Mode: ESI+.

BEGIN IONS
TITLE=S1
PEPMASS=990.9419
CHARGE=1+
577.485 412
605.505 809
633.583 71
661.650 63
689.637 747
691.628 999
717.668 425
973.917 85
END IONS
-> Composition C63H124NO6+; not identified further. RT 31.7 min.

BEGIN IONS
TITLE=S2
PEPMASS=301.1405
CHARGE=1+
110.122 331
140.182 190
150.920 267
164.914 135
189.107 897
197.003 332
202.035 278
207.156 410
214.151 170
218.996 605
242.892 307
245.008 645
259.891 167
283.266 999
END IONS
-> Tentative composition C16H22NaO4+. A better scan would help confirm this. Much of the strong signal is not assigned to this ion. RT 29.7 min.

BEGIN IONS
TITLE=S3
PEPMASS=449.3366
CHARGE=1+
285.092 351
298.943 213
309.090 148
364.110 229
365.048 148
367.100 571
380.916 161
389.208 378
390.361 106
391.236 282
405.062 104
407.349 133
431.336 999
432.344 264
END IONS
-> Tentative composition C26H45N2O4+. A better scan would help confirm this. Much of the strong signal is not assigned to this ion. RT 31.7 min.

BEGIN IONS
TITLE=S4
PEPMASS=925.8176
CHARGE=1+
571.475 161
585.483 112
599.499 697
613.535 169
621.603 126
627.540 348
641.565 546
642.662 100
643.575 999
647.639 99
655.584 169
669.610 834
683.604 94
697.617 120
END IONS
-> Composition C58H110NaO6+; not identified further. This ion alone may not settle the call. RT 29.6 min.

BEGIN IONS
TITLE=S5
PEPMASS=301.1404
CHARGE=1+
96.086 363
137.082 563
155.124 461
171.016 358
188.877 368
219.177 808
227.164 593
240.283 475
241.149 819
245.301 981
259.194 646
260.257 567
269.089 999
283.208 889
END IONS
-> Tentative composition C16H22NaO4+. A better scan would help confirm this. Much of the strong signal is not assigned to this ion. RT 30.4 min.

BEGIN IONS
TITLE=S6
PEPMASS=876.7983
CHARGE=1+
575.570 90
576.733 50
577.581 999
579.578 103
602.792 56
603.607 591 C41H79O2+
859.807 156
END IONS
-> Composition C55H106NO6+; not identified further. Likely class: Glycerolipids. A better scan would help confirm this. RT 29.7 min.

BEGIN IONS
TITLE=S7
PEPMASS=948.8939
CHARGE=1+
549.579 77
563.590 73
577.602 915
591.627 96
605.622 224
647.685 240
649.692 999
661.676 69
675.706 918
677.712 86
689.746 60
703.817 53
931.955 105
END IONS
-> Composition C60H118NO6+; not identified further. A better scan would help confirm this. RT 30.4 min.

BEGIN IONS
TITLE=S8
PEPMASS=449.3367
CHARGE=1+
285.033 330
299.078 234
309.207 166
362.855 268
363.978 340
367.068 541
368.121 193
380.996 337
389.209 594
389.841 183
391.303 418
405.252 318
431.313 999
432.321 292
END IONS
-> Tentative composition C26H45N2O4+. A better scan would help confirm this. Much of the strong signal is not assigned to this ion. RT 31.0 min.

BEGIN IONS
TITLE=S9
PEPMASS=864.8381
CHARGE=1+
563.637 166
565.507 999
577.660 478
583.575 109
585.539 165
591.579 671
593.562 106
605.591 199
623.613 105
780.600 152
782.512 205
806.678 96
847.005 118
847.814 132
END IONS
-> Tentative composition C55H110NO5+. A better scan would help confirm this. RT 29.8 min.

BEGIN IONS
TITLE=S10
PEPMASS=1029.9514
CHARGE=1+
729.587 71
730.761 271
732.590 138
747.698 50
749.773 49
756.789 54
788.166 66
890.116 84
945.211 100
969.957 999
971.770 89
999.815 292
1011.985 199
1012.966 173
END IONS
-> Tentative composition C65H125N2O6+. This ion alone may not settle the call. RT 30.9 min.

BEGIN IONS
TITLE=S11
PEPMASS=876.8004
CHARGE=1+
575.536 90
577.484 999 C36H65O5+
579.522 109
602.724 47
603.541 607
859.796 165 C55H105NO5+•
END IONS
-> Tentative composition C55H106NO6+. Likely class: Glycerolipids. A better scan would help confirm this. RT 30.3 min.

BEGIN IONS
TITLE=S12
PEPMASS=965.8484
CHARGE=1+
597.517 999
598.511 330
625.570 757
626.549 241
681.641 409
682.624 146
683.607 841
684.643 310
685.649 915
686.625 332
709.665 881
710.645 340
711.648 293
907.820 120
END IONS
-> Composition C61H114NaO6+; not identified further. A better scan would help confirm this. RT 30.3 min.

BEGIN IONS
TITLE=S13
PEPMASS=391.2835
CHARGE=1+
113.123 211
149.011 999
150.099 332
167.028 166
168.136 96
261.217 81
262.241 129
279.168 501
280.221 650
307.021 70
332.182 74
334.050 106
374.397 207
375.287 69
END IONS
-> Composition C24H39O4+; not identified further. A better scan would help confirm this. Much of the strong signal is not assigned to this ion. RT 31.1 min.

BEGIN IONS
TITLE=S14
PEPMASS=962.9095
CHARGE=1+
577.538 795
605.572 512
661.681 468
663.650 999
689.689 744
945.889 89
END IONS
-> Composition C61H120NO6+; not identified further. A better scan would help confirm this. RT 30.8 min.

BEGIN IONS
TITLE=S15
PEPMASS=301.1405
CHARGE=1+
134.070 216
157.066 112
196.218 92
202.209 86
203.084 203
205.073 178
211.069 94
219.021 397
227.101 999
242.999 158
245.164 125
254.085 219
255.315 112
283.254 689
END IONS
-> Tentative composition C16H22NaO4+. A better scan would help confirm this. Much of the strong signal is not assigned to this ion. RT 30.7 min.

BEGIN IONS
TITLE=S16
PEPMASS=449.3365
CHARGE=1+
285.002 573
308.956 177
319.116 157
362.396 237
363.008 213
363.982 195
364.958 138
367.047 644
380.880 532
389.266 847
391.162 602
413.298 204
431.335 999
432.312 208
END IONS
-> Tentative composition C26H45N2O4+. A better scan would help confirm this. Much of the strong signal is not assigned to this ion. RT 30.5 min.

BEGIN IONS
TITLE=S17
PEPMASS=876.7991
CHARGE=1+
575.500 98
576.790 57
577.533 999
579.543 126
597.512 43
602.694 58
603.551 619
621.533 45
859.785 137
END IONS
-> Composition C55H106NO6+; not identified further. A better scan would help confirm this. Much of the strong signal is not assigned to this ion. RT 30.7 min.

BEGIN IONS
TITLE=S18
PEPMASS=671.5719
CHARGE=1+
147.117 60 C11H15+
161.132 63 C12H17+
303.229 999 C18H32NaO2+
369.351 191 C27H45+
671.573 817 C45H76NaO2+ precursor
END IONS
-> Tentatively the lipid CE 18:2 (C45H76O2, [M+Na]+). RT 30.2 min.

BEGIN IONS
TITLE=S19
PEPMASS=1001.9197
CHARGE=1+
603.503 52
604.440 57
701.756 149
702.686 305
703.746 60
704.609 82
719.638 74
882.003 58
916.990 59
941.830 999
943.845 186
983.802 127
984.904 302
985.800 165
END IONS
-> Tentative composition C63H121N2O6+. This ion alone may not settle the call. RT 30.0 min.

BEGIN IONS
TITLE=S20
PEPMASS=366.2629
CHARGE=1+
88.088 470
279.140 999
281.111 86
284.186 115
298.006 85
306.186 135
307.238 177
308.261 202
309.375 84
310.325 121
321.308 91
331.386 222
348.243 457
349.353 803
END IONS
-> Tentative composition C21H36NO4+. Much of the strong signal is not assigned to this ion. RT 31.1 min.

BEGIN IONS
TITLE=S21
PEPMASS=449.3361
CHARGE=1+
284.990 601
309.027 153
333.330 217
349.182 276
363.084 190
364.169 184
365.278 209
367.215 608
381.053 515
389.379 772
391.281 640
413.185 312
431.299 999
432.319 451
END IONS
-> Tentative composition C26H45N2O4+. A better scan would help confirm this. Much of the strong signal is not assigned to this ion. RT 29.9 min.

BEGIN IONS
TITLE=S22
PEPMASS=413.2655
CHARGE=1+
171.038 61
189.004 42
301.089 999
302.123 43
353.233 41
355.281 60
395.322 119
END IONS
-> Tentative composition C24H38NaO4+. A better scan would help confirm this. Much of the strong signal is not assigned to this ion. RT 30.5 min.

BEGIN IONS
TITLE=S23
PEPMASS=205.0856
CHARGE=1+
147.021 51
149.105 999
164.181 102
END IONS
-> Tentative composition C12H13O3+. A better scan would help confirm this. Much of the strong signal is not assigned to this ion. RT 31.0 min.

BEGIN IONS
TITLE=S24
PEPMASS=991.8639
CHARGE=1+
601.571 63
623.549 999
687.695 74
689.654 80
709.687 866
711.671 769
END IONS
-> Composition C63H116NaO6+; not identified further. A better scan would help confirm this. RT 30.1 min.

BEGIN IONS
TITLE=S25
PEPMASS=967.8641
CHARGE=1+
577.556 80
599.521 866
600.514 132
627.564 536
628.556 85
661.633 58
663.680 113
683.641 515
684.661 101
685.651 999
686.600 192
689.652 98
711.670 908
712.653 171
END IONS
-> Tentative composition C63H115O6+. A better scan would help confirm this. RT 30.8 min.

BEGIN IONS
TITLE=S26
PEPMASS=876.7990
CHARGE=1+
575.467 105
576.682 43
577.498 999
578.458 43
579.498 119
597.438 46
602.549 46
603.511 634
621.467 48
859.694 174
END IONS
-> Tentative composition C55H106NO6+. Much of the strong signal is not assigned to this ion. RT 31.1 min.

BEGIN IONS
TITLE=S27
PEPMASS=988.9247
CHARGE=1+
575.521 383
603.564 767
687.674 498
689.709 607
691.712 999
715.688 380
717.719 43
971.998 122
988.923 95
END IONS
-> Tentative composition C63H122NO6+. RT 31.0 min.

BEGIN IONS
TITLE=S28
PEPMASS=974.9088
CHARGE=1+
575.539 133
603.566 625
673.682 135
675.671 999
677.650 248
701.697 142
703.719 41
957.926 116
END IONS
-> Composition C62H120NO6+; not identified further. RT 30.4 min.

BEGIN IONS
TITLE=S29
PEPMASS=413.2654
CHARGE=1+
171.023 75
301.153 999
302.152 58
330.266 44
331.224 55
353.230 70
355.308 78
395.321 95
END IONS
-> Tentative composition C24H38NaO4+. This ion alone may not settle the call. Much of the strong signal is not assigned to this ion. RT 31.2 min.

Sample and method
Sample origin: Homo sapiens
Acquired on: LTQ Velos ETD
Material: blood plasma
Clinical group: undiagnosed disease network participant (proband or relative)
Method: LC-MS/MS lipidomics positive mode
Data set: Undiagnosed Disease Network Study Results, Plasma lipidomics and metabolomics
